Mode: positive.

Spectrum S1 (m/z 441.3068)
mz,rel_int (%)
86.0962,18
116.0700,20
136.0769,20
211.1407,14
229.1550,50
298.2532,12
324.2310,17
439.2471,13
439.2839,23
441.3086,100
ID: Tentative composition C22H41N4O5+. A better scan would help confirm this. Retention time: 180 s.
Peak assignments: 441.3086 precursor; 298.2532 C21H32N+ (loss of CH9N3O5); 229.1550 C11H21N2O3+; 211.1407 C6H19N4O4+; 116.0700 C5H10NO2+; 86.0962 C5H12N+

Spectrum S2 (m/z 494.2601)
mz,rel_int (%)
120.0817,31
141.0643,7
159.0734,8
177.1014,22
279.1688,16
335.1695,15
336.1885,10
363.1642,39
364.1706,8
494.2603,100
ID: C23H36N5O7+; most likely C23H35N5O7 as [M+H]+. No structure assigned. Likely class: Polypeptides. Retention time: 183 s.
Peak assignments: 494.2603 precursor; 336.1885 C12H26N5O6+ (loss of C11H10O); 120.0817 C8H10N+

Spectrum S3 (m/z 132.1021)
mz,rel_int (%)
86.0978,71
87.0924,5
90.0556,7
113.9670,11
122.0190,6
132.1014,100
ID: Ion formula C6H14NO2+; adduct and structure open. A better scan would help confirm this. Retention time: 190 s.

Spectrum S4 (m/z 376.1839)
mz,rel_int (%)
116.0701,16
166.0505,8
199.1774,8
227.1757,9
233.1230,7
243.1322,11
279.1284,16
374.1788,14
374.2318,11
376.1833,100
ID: Tentative composition C17H27N3NaO5+. Another ion of the same compound would help confirm this. Retention time: 180 s.

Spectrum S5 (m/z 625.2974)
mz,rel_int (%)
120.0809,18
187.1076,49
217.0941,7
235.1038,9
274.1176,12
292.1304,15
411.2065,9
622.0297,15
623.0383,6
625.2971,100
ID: Tentative composition C31H41N6O8+. A better scan would help confirm this. Retention time: 190 s.
Peak assignments: 625.2971 precursor; 411.2065 C27H27N2O2+; 292.1304 C14H18N3O4+; 235.1038 C7H15N4O5+; 217.0941 C7H13N4O4+; 187.1076 C8H15N2O3+; 120.0809 C8H10N+

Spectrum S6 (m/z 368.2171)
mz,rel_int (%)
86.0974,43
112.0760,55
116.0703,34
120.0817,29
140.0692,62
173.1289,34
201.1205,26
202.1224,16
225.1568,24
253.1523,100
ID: C18H30N3O5+; most likely C18H29N3O5 as [M+H]+. No structure assigned. Retention time: 186 s.

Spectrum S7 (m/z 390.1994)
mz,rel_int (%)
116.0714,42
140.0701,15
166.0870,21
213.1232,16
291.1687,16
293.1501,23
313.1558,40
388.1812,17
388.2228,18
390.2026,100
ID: Low-mass fragments fit 116.0714 C5H10NO2+. Retention time: 188 s.

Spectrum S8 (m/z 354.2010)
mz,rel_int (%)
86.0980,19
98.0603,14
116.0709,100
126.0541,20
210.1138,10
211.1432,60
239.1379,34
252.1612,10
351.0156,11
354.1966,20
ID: C17H28N3O5+; most likely C17H27N3O5 as [M+H]+. No structure assigned. A better scan would help confirm this. Retention time: 181 s.
Structure candidates for C17H27N3O5 [M+H]+, most likely first: CC=C(NC(C)=O)C(=O)NC(C(=O)N1CCCC1C(=O)O)C(C)CC (in silico), p=6%; CC=C(NC(C)=O)C(=O)NC(CC(C)C)C(=O)N1CCCC1C(=O)O (in silico), p=4%; something else, p=90%
Peak assignments: 252.1612 C14H22NO3+ (loss of C3H6N2O2); 239.1379 C12H19N2O3+ (loss of C5H9NO2); 211.1432 C11H19N2O2+ (loss of C6H9NO3); 210.1138 C11H16NO3+ (loss of C6H12N2O2); 126.0541 C6H8NO2+; 116.0709 C5H10NO2+; 98.0603 C5H8NO+

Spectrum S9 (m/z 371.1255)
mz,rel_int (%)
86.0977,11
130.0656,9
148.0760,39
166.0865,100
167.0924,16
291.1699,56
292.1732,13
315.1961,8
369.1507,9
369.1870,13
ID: Neutral losses: SO3 to 291.1699. Low-mass fragments fit 130.0656 C9H8N+. Retention time: 188 s.

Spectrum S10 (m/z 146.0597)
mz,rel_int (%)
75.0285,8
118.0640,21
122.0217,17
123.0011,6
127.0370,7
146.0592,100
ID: Ion formula C9H8NO+; adduct and structure open. A better scan would help confirm this. Retention time: 189 s.

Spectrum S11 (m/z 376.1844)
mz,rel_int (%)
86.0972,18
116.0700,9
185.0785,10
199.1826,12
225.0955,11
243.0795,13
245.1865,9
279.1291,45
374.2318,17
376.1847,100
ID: Low-mass fragments fit 116.0700 C5H10NO2+, 86.0972 C5H12N+. Retention time: 181 s.

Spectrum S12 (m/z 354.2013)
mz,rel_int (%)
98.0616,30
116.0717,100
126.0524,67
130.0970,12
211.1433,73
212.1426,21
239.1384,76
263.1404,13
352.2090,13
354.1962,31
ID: C17H28N3O5+; most likely C17H27N3O5 as [M+H]+. No structure assigned. A better scan would help confirm this. Retention time: 179 s.
Structure candidates for C17H27N3O5 [M+H]+, most likely first: CC=C(NC(C)=O)C(=O)NC(C(=O)N1CCCC1C(=O)O)C(C)CC (in silico), p=6%; CC=C(NC(C)=O)C(=O)NC(CC(C)C)C(=O)N1CCCC1C(=O)O (in silico), p=4%; something else, p=90%
Peak assignments: 263.1404 C14H19N2O3+ (loss of C3H9NO2); 239.1384 C12H19N2O3+ (loss of C5H9NO2); 212.1426 C15H18N+ (loss of C2H10N2O5); 211.1433 C11H19N2O2+ (loss of C6H9NO3); 130.0970 C5H12N3O+; 116.0717 C5H10NO2+

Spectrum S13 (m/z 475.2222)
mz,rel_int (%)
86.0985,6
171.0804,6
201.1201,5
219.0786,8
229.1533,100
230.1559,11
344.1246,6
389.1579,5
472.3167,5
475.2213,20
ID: Ion formula C20H35N4O7S+; adduct and structure open. A better scan would help confirm this. Retention time: 179 s.

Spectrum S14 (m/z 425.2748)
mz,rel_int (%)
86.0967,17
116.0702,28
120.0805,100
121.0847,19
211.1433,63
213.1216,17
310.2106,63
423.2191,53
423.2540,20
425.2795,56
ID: C21H37N4O5+; most likely C21H36N4O5 as [M+H]+. No structure assigned. A better scan would help confirm this. Retention time: 186 s.
Structure candidates for C21H36N4O5 [M+H]+, most likely first: CC(C)CC(N)C(=O)N1CCCC1C(=O)NC(C(=O)N1CCCC1C(=O)O)C(C)C (in silico), p=6%; CCC(C)C(N)C(=O)N1CCCC1C(=O)NC(C(=O)N1CCCC1C(=O)O)C(C)C (in silico), p=4%; something else, p=90%
Peak assignments: 425.2795 precursor; 211.1433 C11H19N2O2+; 120.0805 C8H10N+; 116.0702 C5H10NO2+; 86.0967 C5H12N+

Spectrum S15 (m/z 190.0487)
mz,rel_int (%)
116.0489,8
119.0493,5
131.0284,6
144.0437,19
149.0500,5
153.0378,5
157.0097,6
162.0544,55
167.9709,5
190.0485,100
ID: Tentative formulas, best first: C10H8NO3+ 0.89. If right, neutral C10H7NO3, [M+H]+. Assuming C10H8NO3+: main product ions: 162.0544 C9H8NO2+, 144.0437 C9H6NO+, 119.0493 C8H7O+, 116.0489 C8H6N+. Neutral losses: CO to 162.0544, CH2O2 to 144.0437, C2H2O3 to 116.0489. Retention time: 194 s.

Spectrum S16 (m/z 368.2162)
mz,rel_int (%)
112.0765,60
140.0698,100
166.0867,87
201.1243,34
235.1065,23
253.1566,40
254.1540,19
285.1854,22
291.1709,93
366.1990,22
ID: Tentative composition C18H30N3O5+. A better scan would help confirm this. Retention time: 187 s.
Peak assignments: 291.1709 C16H23N2O3+ (loss of C2H7NO2); 285.1854 C17H23N3O+•; 254.1540 C17H20NO+ (loss of CH10N2O4); 253.1566 C13H21N2O3+ (loss of C5H9NO2); 235.1065 C12H15N2O3+ (loss of C6H15NO2); 201.1243 C9H17N2O3+ (loss of C9H13NO2); 166.0867 C9H12NO2+; 140.0698 C7H10NO2+; 112.0765 C6H10NO+

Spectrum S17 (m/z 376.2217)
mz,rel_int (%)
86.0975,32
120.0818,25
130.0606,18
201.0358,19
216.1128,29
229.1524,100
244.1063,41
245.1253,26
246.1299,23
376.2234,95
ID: Ion formula C20H30N3O4+; adduct and structure open. A better scan would help confirm this. Retention time: 190 s.

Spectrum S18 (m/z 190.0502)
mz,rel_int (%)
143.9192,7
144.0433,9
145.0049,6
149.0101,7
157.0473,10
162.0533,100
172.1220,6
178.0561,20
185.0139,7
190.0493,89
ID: Tentative composition C10H8NO3+. Retention time: 193 s.

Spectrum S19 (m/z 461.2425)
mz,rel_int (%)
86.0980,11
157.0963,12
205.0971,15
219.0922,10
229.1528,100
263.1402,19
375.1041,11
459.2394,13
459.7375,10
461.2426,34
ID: Ion formula C20H37N4O6S+; adduct and structure open. A better scan would help confirm this. Retention time: 194 s.

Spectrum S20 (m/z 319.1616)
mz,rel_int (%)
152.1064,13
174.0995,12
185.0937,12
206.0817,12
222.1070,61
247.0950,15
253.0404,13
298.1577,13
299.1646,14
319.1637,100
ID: Tentative composition C15H24N2NaO4+. Another ion of the same compound would help confirm this. Retention time: 193 s.

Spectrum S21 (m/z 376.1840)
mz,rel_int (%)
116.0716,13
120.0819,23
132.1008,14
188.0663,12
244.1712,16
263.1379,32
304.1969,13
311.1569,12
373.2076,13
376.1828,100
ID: Low-mass fragments fit 120.0819 C8H10N+, 116.0716 C5H10NO2+. Retention time: 184 s.

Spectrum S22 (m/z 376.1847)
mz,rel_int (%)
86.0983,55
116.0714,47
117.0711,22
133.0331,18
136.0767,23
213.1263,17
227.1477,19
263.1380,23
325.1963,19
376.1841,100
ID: Tentative composition C17H27N3NaO5+. Another ion of the same compound would help confirm this. Retention time: 183 s.

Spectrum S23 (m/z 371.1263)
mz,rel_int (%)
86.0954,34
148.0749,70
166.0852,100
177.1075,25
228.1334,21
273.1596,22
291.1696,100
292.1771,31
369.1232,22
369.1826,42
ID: Neutral losses: SO3 to 291.1696. Retention time: 194 s.

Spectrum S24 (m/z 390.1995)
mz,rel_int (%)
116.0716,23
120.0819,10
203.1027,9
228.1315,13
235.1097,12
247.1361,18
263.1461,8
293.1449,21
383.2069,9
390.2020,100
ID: Low-mass fragments fit 120.0819 C8H10N+, 116.0716 C5H10NO2+. Retention time: 186 s.

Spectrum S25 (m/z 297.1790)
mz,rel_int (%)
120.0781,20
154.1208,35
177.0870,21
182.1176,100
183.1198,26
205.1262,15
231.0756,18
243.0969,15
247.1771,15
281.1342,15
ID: Tentative composition C15H25N2O4+. A better scan would help confirm this. Much of the strong signal is not assigned to this ion. Retention time: 194 s.

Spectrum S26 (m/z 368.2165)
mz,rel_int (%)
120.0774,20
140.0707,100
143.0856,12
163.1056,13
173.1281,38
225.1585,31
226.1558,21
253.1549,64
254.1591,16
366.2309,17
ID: Tentative composition C18H30N3O5+. Retention time: 185 s.
Peak assignments: 253.1549 C13H21N2O3+ (loss of C5H9NO2); 226.1558 C11H20N3O2+ (loss of C7H10O3); 225.1585 C12H21N2O2+ (loss of C6H9NO3); 173.1281 C8H17N2O2+ (loss of C10H13NO3); 143.0856 C11H11+; 140.0707 C7H10NO2+; 120.0774 C3H10N3O2+

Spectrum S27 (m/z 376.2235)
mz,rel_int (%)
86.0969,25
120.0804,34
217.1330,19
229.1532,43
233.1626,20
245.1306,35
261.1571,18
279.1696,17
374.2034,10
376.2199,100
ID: Low-mass fragments fit 120.0804 C8H10N+, 86.0969 C5H12N+. Retention time: 192 s.

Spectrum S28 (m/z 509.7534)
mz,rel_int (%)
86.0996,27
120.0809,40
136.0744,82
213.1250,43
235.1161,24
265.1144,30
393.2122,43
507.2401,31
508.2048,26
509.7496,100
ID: Low-mass fragments fit 120.0809 C8H10N+. Retention time: 188 s.

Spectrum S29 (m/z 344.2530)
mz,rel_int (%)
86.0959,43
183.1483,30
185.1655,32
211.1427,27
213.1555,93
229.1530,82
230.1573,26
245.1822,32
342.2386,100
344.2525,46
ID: Ion formula C17H34N3O4+; adduct and structure open. A better scan would help confirm this. Retention time: 178 s.

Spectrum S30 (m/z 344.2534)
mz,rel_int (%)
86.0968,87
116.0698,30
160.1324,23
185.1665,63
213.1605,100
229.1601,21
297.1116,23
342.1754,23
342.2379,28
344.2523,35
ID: Tentative composition C17H34N3O4+. A better scan would help confirm this. Retention time: 180 s.

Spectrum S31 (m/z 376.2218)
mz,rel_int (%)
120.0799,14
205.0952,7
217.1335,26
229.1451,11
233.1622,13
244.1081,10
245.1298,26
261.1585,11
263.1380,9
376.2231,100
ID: C20H30N3O4+; most likely C20H29N3O4 as [M+H]+. No structure assigned. Retention time: 193 s.
Structure candidates for C20H29N3O4 [M+H]+, most likely first: Pro-Phe-Ile, CCC(C)C(NC(=O)C(Cc1ccccc1)NC(=O)C1CCCN1)C(=O)O, p=7%; CCC(C)C1NC(=O)C(Cc2ccccc2)NC(=O)C(C(C)O)N(C)C1=O (in silico), p=5%; something else, p=88%
Peak assignments: 376.2231 precursor; 263.1380 C14H19N2O3+ (loss of C6H11NO); 261.1585 C15H21N2O2+ (loss of C5H9NO2); 245.1298 C14H17N2O2+ (loss of C6H13NO2); 244.1081 C13H14N3O2+ (loss of C7H16O2); 229.1451 C12H21O4+ (loss of C8H9N3); 217.1335 C13H17N2O+ (loss of C7H13NO3); 120.0799 C8H10N+

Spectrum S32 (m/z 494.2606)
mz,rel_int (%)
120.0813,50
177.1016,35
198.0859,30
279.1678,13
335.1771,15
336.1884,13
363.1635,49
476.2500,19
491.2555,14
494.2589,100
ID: C23H36N5O7+; most likely C23H35N5O7 as [M+H]+. No structure assigned. Likely class: Polypeptides. Retention time: 182 s.
Peak assignments: 494.2589 precursor; 476.2500 C23H34N5O6+ (loss of H2O); 336.1884 C12H26N5O6+ (loss of C11H10O); 335.1771 C21H23N2O2+ (loss of C2H13N3O5); 177.1016 C10H13N2O+; 120.0813 C8H10N+

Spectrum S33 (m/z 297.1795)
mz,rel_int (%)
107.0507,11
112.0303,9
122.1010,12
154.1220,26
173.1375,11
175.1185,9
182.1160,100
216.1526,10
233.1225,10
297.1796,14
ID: Ion formula C15H25N2O4+; adduct and structure open. A better scan would help confirm this. Retention time: 192 s.

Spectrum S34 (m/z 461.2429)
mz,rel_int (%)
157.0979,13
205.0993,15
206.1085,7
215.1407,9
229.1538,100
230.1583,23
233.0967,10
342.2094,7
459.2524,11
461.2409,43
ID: C20H37N4O6S+; most likely C20H36N4O6S as [M+H]+. No structure assigned. Likely class: Carboxylic acids and derivatives. A better scan would help confirm this. Retention time: 192 s.
Peak assignments: 461.2409 precursor; 342.2094 C18H32NO3S+ (loss of C2H5N3O3); 229.1538 C11H21N2O3+; 215.1407 C10H19N2O3+; 157.0979 C7H13N2O2+

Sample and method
Species: Mus musculus
MS platform: maXis
Preparation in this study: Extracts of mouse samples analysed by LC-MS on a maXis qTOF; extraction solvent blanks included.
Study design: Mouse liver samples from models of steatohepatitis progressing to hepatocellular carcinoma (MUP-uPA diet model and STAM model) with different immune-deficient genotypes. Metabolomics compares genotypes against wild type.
Run details: genotype: Pigr knockout; model: STAM
Title: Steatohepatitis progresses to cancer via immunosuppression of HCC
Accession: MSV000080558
